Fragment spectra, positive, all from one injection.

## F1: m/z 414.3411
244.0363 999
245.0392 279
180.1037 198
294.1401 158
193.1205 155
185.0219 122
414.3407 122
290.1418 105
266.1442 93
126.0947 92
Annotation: Not annotated. Elutes at 357 s.

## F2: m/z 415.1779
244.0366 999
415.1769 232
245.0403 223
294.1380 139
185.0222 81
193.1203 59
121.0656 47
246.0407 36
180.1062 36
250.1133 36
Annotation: Not annotated. Elutes at 358 s.

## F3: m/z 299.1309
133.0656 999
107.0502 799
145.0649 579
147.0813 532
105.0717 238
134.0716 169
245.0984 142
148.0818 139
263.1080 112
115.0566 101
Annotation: Neutral losses: 3 H2O to 245.0984. Elutes at 361 s.

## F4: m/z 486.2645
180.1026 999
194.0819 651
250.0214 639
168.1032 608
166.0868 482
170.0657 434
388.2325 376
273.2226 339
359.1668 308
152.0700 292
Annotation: By mass alone: 152.0700 C8H10NO2+. Elutes at 362 s.

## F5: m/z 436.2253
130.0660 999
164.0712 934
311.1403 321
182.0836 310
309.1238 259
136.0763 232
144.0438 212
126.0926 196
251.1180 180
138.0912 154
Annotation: By mass alone: 138.0912 C8H12NO+. Elutes at 366 s.

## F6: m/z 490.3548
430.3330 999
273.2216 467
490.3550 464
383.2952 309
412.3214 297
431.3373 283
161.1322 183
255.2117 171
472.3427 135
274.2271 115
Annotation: Neutral losses: H2O to 472.3427, C2H4O2 to 430.3330. By mass alone: 161.1322 C12H17+. Elutes at 368 s.

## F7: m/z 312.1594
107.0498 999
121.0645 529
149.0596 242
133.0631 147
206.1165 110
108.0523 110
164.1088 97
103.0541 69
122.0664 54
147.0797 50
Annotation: By mass alone: 121.0645 C8H9O+, 103.0541 C8H7+. Elutes at 368 s.

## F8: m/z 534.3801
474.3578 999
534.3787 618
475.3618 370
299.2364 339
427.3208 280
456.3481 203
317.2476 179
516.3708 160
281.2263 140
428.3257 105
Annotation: Neutral losses: H2O to 516.3708, C2H4O2 to 474.3578. Elutes at 371 s.

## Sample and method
Organisms in the study include: Homo sapiens, Rattus norvegicus
Mass spectrometer: maXis
Preparation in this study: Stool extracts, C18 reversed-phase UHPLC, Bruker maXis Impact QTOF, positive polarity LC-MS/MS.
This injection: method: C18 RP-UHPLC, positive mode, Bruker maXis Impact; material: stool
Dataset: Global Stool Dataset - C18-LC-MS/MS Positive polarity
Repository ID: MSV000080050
